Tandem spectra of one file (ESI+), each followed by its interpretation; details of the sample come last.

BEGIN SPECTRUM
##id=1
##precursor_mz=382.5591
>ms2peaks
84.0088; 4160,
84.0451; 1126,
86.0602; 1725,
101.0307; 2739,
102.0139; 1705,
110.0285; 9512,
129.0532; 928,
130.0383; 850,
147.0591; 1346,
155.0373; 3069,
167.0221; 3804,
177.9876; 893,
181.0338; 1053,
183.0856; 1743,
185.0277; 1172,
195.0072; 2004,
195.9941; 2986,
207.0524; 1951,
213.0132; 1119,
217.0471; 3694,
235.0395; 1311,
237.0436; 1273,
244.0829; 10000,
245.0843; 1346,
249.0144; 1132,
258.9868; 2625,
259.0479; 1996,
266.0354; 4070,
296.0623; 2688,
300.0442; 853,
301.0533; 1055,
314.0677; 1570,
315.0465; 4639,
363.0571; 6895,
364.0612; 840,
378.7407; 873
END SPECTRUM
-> Low-mass fragments fit 86.0602 C4H8NO+, 84.0451 C4H6NO+, 84.0088 C3H2NO2+. Formula: undetermined. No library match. RT = 132 s

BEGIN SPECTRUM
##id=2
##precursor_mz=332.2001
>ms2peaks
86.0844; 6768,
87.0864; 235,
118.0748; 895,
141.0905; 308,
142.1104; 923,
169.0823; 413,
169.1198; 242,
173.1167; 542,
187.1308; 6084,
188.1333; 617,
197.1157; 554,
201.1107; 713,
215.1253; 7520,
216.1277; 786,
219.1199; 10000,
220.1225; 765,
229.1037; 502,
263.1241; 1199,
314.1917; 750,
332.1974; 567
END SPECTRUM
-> Candidate ion formulas, none certain: C15H30N3O3S+ (score 0.70, explains 79%). Top candidate: [M+H]+ of C15H29N3O3S. Under C15H30N3O3S+: assigned ions: 219.1199 C14H19S+, 197.1157 C11H17O3+, 173.1167 C9H17O3+. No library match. RT = 136 s

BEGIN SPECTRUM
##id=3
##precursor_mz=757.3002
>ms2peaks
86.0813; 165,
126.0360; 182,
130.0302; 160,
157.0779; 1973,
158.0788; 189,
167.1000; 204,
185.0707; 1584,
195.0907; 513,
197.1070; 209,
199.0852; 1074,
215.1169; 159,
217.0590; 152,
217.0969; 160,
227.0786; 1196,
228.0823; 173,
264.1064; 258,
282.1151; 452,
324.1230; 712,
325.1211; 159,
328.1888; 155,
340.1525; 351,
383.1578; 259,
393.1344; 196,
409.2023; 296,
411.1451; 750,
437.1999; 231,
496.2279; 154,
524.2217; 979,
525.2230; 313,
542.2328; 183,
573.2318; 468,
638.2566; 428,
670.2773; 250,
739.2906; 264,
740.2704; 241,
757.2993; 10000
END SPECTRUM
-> Mass differences fit NH3 to 740.2704, H2O to 739.2906. Formula: undetermined. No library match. RT = 138 s

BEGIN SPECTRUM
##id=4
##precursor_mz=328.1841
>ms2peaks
86.0786; 271,
169.1108; 1072,
183.1246; 203,
195.0868; 262,
197.1023; 1420,
229.1259; 10000 (C15H16FN+•),
230.1297; 1113,
328.1845; 2651 (C19H23FN3O+ (precursor))
END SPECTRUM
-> Best ion formula, uncertain: C19H23FN3O+. A better scan would help confirm this. RT = 138 s.
Ranked candidates for C19H22FN3O [M+H]+: Azaperone, O=C(CCCN1CCN(c2ccccn2)CC1)c1ccc(F)cc1: 0.11; CCCCC12CCC(=O)C(CC)=C1c1cc(F)c3n[nH]nc3c1C2: 0.03; other: 0.86

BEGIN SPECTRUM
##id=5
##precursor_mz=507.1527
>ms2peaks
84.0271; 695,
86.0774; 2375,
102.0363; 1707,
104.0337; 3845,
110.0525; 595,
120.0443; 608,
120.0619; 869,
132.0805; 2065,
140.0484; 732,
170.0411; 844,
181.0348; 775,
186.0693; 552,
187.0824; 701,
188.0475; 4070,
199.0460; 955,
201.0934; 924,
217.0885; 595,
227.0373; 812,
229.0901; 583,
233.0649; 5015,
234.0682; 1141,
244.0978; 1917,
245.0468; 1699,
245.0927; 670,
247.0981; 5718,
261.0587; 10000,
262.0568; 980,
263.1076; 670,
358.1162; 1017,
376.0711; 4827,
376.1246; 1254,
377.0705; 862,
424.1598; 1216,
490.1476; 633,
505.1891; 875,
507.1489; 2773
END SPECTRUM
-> Low-mass fragments fit 132.0805 C9H10N+, 104.0337 C3H6NO3+. Formula: undetermined. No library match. RT = 139 s

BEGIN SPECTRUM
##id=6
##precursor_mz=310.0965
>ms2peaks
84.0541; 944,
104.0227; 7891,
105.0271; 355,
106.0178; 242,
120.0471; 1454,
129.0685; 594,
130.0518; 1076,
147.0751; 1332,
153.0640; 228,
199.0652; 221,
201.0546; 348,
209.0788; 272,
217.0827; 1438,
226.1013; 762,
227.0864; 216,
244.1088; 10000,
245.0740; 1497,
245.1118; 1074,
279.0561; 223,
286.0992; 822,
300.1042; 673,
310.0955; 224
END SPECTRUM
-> Low-mass fragments fit 84.0541 C3H6N3+. Formula: undetermined. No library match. RT = 143 s

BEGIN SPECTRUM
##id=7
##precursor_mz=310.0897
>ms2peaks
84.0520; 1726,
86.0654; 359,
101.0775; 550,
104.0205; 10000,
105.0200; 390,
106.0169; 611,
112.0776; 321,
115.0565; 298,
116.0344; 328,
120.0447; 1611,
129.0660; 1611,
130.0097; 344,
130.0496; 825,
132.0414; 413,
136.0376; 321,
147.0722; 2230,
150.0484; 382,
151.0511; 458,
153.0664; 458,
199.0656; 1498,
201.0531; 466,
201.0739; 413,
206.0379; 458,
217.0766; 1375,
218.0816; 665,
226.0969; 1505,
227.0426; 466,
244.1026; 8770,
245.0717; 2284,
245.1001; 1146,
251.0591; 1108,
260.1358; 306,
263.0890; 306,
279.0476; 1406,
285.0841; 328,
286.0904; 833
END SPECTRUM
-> Mass differences fit CH5N to 279.0476. Low-mass fragments fit 130.0496 C5H8NO3+. Formula: undetermined. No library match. RT = 144 s

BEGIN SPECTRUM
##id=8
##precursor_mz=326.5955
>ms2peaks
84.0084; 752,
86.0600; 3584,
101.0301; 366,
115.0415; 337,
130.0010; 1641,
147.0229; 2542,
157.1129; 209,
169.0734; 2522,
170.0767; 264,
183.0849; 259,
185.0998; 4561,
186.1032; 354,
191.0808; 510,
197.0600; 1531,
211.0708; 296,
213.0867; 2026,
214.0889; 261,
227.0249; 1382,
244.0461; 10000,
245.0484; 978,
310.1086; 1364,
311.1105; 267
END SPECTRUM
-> Low-mass fragments fit 86.0600 C4H8NO+, 84.0084 C3H2NO2+. Formula: undetermined. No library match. RT = 148 s

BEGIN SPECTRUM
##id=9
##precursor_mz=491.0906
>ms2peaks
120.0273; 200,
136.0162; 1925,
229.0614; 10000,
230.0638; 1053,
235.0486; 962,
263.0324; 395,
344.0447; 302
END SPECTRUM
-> Formula: undetermined. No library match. RT = 151 s

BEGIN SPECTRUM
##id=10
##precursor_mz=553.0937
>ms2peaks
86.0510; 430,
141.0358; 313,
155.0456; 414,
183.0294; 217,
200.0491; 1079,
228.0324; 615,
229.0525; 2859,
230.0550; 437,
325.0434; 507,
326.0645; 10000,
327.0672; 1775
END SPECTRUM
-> Candidate ion formulas, none certain: C23H25N2O10S2+ (score 0.08, explains 93%). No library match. RT = 154 s

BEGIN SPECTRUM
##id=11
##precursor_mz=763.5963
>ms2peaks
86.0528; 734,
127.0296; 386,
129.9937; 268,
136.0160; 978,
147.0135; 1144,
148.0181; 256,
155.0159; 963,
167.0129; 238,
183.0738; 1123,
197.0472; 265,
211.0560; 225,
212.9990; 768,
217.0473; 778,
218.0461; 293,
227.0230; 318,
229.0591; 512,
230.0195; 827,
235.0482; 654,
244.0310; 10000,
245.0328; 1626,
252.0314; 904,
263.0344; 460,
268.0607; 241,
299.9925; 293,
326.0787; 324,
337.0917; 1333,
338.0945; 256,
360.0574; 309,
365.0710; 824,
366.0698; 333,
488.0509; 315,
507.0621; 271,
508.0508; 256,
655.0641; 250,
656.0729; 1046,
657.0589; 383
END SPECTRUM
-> Best ion formula, uncertain: C41H84N2O8P+. RT = 165 s

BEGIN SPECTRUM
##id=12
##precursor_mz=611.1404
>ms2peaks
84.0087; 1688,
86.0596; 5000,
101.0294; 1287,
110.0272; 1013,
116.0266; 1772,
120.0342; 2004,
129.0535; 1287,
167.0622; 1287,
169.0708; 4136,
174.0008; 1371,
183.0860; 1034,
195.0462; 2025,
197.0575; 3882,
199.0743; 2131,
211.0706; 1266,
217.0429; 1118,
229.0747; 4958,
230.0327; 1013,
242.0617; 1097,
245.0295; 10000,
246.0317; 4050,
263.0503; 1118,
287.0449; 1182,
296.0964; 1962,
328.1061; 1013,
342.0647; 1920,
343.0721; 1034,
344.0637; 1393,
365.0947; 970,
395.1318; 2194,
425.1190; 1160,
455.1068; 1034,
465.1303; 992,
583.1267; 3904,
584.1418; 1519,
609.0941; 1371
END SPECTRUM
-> Low-mass fragments fit 86.0596 C4H8NO+, 84.0087 C3H2NO2+. Formula: undetermined. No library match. RT = 170 s

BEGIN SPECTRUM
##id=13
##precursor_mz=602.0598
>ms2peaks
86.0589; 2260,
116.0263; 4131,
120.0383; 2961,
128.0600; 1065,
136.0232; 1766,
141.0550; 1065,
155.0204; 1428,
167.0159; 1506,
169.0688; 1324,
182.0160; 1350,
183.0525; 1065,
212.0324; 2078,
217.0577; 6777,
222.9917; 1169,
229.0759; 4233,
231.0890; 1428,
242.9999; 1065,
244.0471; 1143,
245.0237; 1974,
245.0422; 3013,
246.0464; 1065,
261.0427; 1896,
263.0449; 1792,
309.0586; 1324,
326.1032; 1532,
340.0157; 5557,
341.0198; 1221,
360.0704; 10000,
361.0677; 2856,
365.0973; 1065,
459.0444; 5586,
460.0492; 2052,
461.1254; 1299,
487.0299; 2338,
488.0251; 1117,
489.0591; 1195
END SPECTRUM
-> Low-mass fragments fit 86.0589 C4H8NO+. Formula: undetermined. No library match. RT = 170 s

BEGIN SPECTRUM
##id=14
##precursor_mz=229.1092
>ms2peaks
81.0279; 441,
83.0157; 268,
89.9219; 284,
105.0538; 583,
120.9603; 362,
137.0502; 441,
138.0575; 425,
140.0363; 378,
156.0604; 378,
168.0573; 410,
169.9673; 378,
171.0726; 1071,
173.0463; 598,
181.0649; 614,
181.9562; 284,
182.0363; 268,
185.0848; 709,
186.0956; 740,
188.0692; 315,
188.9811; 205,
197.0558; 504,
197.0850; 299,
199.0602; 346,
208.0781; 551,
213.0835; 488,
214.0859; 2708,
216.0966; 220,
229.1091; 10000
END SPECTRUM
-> Mass differences fit C4H8 to 173.0463. Formula: undetermined. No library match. RT = 188 s

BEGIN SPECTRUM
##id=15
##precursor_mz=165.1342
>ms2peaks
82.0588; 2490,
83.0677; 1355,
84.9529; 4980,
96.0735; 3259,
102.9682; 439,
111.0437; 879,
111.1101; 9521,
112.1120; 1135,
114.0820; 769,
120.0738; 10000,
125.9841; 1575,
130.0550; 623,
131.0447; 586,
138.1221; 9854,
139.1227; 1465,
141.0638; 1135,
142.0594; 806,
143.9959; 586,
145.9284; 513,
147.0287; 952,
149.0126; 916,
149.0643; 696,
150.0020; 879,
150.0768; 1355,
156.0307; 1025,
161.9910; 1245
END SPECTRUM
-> Mass differences fit HCN to 138.1221. Formula: undetermined. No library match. RT = 196 s

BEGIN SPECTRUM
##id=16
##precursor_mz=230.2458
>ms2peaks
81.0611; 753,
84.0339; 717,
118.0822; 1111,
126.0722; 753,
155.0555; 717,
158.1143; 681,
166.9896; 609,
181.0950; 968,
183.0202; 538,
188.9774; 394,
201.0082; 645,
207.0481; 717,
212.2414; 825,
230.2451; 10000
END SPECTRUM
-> Best ion formula, uncertain: C14H32NO+. A better scan would help confirm this. RT = 205 s

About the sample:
Organism listed for the study: Homo sapiens
Acquired on: maXis
Preparation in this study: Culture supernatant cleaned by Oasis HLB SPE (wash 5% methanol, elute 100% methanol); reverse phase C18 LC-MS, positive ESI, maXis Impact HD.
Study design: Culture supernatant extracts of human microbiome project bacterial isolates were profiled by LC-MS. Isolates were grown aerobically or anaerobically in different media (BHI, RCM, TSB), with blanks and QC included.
Material: culture supernatant
Setting: aerobic
Method: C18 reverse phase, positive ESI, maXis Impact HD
Medium: tryptic soy broth
Strain: Eubacterium infirmum F0142
Extract: SPE, 100% methanol elution
Project: HMP cultures full set
